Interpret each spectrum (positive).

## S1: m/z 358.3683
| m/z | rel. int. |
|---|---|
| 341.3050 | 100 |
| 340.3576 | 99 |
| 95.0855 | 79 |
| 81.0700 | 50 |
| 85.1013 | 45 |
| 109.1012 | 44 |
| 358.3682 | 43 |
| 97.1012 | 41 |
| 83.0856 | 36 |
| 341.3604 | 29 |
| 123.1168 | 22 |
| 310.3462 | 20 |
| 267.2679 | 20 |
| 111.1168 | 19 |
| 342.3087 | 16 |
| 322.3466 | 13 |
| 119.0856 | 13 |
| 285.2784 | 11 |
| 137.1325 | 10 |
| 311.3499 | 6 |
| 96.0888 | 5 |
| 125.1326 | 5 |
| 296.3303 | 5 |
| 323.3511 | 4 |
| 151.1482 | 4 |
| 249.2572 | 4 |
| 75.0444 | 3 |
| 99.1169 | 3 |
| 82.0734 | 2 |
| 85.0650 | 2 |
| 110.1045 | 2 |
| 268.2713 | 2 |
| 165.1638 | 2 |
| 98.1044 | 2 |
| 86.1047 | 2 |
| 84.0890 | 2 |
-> Ion C22H48NO2+, likely [M+H]+ of C22H47NO2; structure open. Estimated probability 0.94. RT 7.8 min.
Peak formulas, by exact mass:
- 358.3682 = C22H48NO2+ precursor
- 340.3576 = C22H46NO+ loss of H2O
- 322.3466 = C22H44N+ loss of 2 H2O
- 310.3462 = C21H44N+ loss of CH4O2
- 296.3303 = C20H42N+ loss of C2H6O2
- 285.2784 = C18H37O2+ loss of C4H11N
- 151.1482 = C11H19+
- 137.1325 = C10H17+
- 125.1326 = C9H17+
- 111.1168 = C8H15+
- 109.1012 = C8H13+
- 97.1012 = C7H13+
- 95.0855 = C7H11+
- 85.1013 = C6H13+
- 83.0856 = C6H11+
- 81.0700 = C6H9+

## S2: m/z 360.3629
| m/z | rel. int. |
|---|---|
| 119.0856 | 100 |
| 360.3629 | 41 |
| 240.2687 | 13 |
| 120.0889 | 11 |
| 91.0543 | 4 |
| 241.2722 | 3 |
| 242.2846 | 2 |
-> Tentatively (4-ethylphenyl)methyl-dimethyl-tetradecylazanium, CCCCCCCCCCCCCC[N+](C)(C)Cc1ccc(CC)cc1 or a related isomer (C25H46N, [M]+). Class: Benzene and substituted derivatives. Estimated probability 0.62. RT 7.7 min.
Peak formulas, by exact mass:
- 360.3629 = C25H46N+ precursor
- 240.2687 = C16H34N+ loss of C9H12
- 119.0856 = C9H11+
- 91.0543 = C7H7+
Chance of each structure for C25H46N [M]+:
- (4-ethylphenyl)methyl-dimethyl-tetradecylazanium, CCCCCCCCCCCCCC[N+](C)(C)Cc1ccc(CC)cc1 (62%)
- none of these (38%)

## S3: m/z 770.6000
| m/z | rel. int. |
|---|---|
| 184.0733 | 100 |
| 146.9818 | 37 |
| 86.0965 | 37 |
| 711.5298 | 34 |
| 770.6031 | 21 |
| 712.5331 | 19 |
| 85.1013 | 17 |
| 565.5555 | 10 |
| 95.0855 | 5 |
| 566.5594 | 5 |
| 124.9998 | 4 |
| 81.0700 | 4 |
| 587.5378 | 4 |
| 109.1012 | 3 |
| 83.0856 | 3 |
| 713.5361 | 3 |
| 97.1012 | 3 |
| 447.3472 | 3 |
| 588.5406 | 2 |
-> Ion formula probably C42H86NNaO7P+. This ion alone may not settle the call. Estimated probability 0.71. RT 7.8 min.
Peak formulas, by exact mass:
- 770.6031 = C42H86NNaO7P+ precursor
- 711.5298 = C39H77NaO7P+ loss of C3H9N
- 565.5555 = C37H73O3+
- 146.9818 = C2H5NaO4P+
- 95.0855 = C7H11+
- 86.0965 = C5H12N+
- 85.1013 = C6H13+
- 81.0700 = C6H9+

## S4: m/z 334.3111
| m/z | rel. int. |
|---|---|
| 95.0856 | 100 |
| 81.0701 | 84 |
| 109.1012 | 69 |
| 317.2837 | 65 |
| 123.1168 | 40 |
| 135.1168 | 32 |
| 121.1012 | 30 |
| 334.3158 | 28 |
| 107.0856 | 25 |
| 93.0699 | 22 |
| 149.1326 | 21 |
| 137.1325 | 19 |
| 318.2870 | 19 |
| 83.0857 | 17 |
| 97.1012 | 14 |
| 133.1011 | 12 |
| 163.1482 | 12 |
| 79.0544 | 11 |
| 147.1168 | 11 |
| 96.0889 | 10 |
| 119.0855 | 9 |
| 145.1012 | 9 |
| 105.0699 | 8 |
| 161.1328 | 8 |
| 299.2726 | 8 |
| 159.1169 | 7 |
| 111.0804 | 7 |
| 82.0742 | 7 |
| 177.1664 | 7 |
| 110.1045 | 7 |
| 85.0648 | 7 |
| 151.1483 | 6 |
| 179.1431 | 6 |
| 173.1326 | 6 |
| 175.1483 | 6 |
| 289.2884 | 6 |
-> Ion formula probably C22H40NO+. Estimated probability 0.80. RT 7.7 min.
Peak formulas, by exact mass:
- 317.2837 = C22H37O+ loss of NH3
- 299.2726 = C22H35+ loss of H2O + NH3
- 289.2884 = C21H37+ loss of CH3NO
- 179.1431 = C12H19O+ loss of C10H21N
- 175.1483 = C13H19+ loss of C9H21NO
- 173.1326 = C13H17+ loss of C9H23NO
- 163.1482 = C12H19+ loss of C10H21NO
- 161.1328 = C12H17+ loss of C10H23NO
- 159.1169 = C12H15+ loss of C10H25NO
- 151.1483 = C11H19+ loss of C11H21NO
- 149.1326 = C11H17+ loss of C11H23NO
- 147.1168 = C11H15+ loss of C11H25NO
- 145.1012 = C11H13+ loss of C11H27NO
- 137.1325 = C10H17+ loss of C12H23NO
- 133.1011 = C10H13+
- 119.0855 = C9H11+
- 111.0804 = C7H11O+
- 109.1012 = C8H13+
- 107.0856 = C8H11+
- 105.0699 = C8H9+
- 97.1012 = C7H13+
- 95.0856 = C7H11+
- 93.0699 = C7H9+
- 85.0648 = C5H9O+
- 83.0857 = C6H11+
- 81.0701 = C6H9+
- 79.0544 = C6H7+

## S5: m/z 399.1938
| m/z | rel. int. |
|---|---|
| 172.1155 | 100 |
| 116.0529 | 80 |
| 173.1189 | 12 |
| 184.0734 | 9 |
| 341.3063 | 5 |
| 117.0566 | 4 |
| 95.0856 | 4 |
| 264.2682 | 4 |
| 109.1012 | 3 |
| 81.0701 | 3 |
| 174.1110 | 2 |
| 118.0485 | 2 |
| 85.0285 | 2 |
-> Ion formula probably C18H36N2NaS3+. This ion alone may not settle the call. Estimated probability 0.71. RT 7.8 min.
Peak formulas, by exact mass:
- 172.1155 = C9H18NS+
- 116.0529 = C5H10NS+
- 95.0856 = C7H11+

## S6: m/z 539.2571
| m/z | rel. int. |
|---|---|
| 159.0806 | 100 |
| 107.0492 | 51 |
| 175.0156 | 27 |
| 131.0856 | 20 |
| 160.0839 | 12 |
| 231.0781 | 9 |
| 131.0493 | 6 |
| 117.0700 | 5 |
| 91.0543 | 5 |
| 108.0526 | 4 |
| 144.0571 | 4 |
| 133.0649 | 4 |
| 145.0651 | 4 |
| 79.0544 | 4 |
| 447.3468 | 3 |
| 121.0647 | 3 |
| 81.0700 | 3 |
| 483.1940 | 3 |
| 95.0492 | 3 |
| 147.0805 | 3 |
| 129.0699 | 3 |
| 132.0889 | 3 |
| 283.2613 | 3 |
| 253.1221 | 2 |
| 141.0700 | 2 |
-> Small ions: 131.0856 C10H11+, 117.0700 C9H9+. RT 7.7 min.

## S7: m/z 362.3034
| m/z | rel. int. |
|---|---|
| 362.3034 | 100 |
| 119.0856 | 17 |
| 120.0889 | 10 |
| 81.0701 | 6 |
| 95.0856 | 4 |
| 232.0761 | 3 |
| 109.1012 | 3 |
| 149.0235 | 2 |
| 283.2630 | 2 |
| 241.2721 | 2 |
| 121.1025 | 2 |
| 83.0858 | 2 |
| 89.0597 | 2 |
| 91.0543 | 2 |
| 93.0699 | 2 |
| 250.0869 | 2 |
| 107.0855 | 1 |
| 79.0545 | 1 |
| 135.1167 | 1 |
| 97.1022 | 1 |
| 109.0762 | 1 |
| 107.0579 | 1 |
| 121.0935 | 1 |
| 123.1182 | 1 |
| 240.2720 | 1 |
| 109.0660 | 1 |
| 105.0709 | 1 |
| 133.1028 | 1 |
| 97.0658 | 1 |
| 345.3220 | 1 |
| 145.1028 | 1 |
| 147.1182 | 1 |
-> Small ions: 119.0856 C9H11+, 109.1012 C8H13+, 109.0762 C6H9N2+, 107.0855 C8H11+, 97.1022 C7H13+, 95.0856 C7H11+, 93.0699 C7H9+, 91.0543 C7H7+, 89.0597 C4H9O2+, 83.0858 C6H11+, 81.0701 C6H9+, 79.0545 C6H7+. RT 7.8 min.

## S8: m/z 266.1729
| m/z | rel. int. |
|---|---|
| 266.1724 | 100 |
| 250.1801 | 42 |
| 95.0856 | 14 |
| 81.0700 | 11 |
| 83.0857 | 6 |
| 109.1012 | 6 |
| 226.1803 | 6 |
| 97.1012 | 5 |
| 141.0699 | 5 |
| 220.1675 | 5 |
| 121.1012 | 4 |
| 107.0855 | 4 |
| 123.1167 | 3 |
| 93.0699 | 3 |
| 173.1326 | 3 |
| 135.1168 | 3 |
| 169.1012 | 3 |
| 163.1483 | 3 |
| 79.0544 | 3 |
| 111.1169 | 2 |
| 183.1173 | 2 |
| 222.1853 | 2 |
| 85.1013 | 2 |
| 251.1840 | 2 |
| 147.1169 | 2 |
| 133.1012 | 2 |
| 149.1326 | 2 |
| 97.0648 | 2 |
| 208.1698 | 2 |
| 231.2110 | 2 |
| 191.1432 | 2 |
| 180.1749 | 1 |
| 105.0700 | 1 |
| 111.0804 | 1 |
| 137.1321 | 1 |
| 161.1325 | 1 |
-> Ion formula probably C13H25NNaO3+. Estimated probability 0.54. RT 7.7 min.
Peak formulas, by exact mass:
- 266.1724 = C13H25NNaO3+ precursor
- 226.1803 = C13H24NO2+ loss of HNaO
- 220.1675 = C12H23NNaO+ loss of CH2O2
- 208.1698 = C13H22NO+ loss of H3NaO2
- 173.1326 = C13H17+ loss of H8NNaO3
- 163.1483 = C12H19+ loss of CH6NNaO3
- 149.1326 = C11H17+ loss of C2H8NNaO3
- 147.1169 = C11H15+ loss of C2H10NNaO3
- 133.1012 = C10H13+ loss of C3H12NNaO3
- 111.1169 = C8H15+ loss of C5H10NNaO3
- 109.1012 = C8H13+ loss of C5H12NNaO3
- 107.0855 = C8H11+ loss of C5H14NNaO3
- 97.1012 = C7H13+ loss of C6H12NNaO3
- 97.0648 = C6H9O+ loss of C7H16NNaO2
- 95.0856 = C7H11+ loss of C6H14NNaO3
- 93.0699 = C7H9+ loss of C6H16NNaO3
- 85.1013 = C6H13+ loss of C7H12NNaO3
- 83.0857 = C6H11+ loss of C7H14NNaO3
- 81.0700 = C6H9+ loss of C7H16NNaO3
- 79.0544 = C6H7+ loss of C7H18NNaO3

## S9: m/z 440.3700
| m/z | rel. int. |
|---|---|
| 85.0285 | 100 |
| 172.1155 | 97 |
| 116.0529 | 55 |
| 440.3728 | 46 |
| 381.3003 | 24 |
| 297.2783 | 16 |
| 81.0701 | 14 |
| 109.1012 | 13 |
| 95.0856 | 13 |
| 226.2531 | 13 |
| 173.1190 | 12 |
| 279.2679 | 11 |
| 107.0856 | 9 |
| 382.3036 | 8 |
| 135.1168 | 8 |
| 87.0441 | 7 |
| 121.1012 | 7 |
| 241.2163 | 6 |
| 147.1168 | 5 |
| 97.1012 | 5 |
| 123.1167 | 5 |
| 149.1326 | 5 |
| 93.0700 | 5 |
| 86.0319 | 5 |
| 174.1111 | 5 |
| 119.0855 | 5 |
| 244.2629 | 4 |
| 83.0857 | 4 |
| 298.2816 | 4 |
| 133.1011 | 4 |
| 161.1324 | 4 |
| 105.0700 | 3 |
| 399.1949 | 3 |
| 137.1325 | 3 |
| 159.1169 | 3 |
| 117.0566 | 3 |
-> Ion formula probably C24H51NNaO4+. This ion alone may not settle the call. RT 7.8 min.

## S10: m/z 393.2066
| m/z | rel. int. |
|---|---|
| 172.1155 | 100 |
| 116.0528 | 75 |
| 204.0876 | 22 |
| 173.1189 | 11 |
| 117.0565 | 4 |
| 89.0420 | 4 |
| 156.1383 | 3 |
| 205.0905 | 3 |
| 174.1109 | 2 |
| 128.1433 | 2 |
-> Ion C18H37N2OS3+, likely [M+H]+ of C18H36N2OS3; structure open. Estimated probability 0.75. RT 7.9 min.
Peak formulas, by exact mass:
- 204.0876 = C9H18NS2+ loss of C9H19NOS
- 172.1155 = C9H18NS+
- 116.0528 = C5H10NS+
Chance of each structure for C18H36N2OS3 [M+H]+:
- CCCCN(CCCC)C(=O)SSC(=S)N(CCCC)CCCC (in silico) (10%)
- CCCCN(CCCC)C(=S)S(=O)C(=S)N(CCCC)CCCC (in silico) (5%)
- none of these (85%)

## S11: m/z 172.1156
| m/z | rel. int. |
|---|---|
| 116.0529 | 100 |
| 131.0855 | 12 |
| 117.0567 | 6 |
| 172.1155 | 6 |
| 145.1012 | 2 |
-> Ion C9H18NS+, likely [M+H]+ of C9H17NS; structure open. Estimated probability 0.87. RT 7.8 min.
Peak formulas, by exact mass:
- 172.1155 = C9H18NS+ precursor
- 116.0529 = C5H10NS+ loss of C4H8

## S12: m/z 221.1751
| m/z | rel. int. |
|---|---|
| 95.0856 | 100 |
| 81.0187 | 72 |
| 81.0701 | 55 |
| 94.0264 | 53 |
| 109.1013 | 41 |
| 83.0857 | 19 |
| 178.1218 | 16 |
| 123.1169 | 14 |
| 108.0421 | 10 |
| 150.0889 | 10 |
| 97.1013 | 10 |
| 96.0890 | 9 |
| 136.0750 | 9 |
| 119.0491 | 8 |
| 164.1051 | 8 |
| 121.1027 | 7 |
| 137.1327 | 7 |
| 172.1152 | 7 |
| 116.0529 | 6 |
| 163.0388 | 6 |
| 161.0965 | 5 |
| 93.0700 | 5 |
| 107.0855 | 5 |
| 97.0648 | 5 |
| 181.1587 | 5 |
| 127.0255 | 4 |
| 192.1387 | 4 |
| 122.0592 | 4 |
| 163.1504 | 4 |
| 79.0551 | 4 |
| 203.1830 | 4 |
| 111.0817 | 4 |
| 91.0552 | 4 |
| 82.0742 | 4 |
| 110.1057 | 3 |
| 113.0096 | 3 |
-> Tentative formulas, best first: C11H25O4+ 0.58. Top candidate: [M+H]+ of C11H24O4. If C11H25O4+: fragment formulas: 137.1327 C10H17+, 109.1013 C8H13+, 107.0855 C8H11+, 97.1013 C7H13+, 97.0648 C6H9O+, 95.0856 C7H11+, 93.0700 C7H9+, 83.0857 C6H11+, 81.0701 C6H9+, 81.0187 CH5O4+. RT 7.8 min.

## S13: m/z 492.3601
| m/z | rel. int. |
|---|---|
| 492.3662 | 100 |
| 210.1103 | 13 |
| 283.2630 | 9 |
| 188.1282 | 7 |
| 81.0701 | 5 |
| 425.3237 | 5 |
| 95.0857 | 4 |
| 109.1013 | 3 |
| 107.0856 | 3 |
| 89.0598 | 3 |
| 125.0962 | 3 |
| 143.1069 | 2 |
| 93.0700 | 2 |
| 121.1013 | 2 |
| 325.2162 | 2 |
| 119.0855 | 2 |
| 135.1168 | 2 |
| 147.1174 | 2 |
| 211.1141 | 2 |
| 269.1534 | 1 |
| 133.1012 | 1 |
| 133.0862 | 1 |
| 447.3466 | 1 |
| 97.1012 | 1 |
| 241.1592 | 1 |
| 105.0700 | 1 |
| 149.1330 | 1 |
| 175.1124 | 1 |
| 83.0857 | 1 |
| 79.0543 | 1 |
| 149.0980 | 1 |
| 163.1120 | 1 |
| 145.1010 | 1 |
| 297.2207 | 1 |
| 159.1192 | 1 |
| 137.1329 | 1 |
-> Small ions: 163.1120 C11H15O+, 149.1330 C11H17+, 147.1174 C11H15+, 145.1010 C11H13+, 143.1069 C8H15O2+, 137.1329 C10H17+, 133.1012 C10H13+, 133.0862 C6H13O3+, 119.0855 C9H11+, 109.1013 C8H13+, 107.0856 C8H11+, 105.0700 C8H9+, 97.1012 C7H13+, 95.0857 C7H11+, 93.0700 C7H9+, 89.0598 C4H9O2+, 83.0857 C6H11+, 81.0701 C6H9+, 79.0543 C6H7+. Commonly read as 89.0598 (polyethylene glycol unit), though other structures fit. RT 7.7 min.

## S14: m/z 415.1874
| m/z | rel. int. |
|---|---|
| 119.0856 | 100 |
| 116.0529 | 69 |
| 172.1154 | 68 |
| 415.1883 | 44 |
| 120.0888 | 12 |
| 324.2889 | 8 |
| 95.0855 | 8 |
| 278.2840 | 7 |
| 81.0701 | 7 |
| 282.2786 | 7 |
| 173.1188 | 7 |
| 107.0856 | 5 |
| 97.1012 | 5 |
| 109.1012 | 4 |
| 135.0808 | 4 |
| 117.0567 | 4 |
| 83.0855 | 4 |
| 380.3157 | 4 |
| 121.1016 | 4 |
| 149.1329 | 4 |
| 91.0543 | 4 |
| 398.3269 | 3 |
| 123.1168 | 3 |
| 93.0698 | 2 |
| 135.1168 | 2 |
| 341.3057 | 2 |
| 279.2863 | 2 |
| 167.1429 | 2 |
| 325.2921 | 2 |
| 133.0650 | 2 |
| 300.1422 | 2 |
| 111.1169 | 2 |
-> Ion C18H36N2NaOS3+, likely [M+Na]+ of C18H36N2OS3; structure open. This ion alone may not settle the call. Estimated probability 0.70. RT 7.9 min.
Peak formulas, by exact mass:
- 415.1883 = C18H36N2NaOS3+ precursor
- 172.1154 = C9H18NS+
- 135.0808 = C9H11O+
- 119.0856 = C9H11+
- 116.0529 = C5H10NS+
- 109.1012 = C8H13+
- 107.0856 = C8H11+
- 97.1012 = C7H13+
- 95.0855 = C7H11+
- 83.0855 = C6H11+
- 81.0701 = C6H9+

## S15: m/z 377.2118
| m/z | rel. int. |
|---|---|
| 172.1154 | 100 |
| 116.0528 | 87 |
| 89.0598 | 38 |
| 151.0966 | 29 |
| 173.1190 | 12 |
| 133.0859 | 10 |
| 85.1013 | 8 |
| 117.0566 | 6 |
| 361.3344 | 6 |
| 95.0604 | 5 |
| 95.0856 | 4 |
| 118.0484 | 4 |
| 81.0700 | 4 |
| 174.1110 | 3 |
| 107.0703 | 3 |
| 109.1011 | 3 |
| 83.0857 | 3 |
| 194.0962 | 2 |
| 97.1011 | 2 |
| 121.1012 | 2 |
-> Ion formula probably C18H37N2S3+. Estimated probability 0.72. RT 7.8 min.
Peak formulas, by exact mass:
- 172.1154 = C9H18NS+
- 116.0528 = C5H10NS+
- 95.0856 = C7H11+
- 95.0604 = C5H7N2+
- 85.1013 = C6H13+
Chance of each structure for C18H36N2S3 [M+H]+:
- dibutylcarbamothioyl N,N-dibutylcarbamodithioate, CCCCN(CCCC)C(=S)SC(=S)N(CCCC)CCCC (45%)
- CC(C)CN(CC(C)C)C(=S)SC(=S)N(CC(C)C)CC(C)C (3%)
- none of these (52%)

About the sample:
Listed for the study as a whole: Homo sapiens, Propionibacterium acnes
Instrument: Q Exactive
Preparation in this study: Hair follicle extracts analysed by LC-MS/MS on a Q Exactive (untargeted); targeted detection on a triple quadrupole.
Data set: hair follicles propimycin detection
Accession: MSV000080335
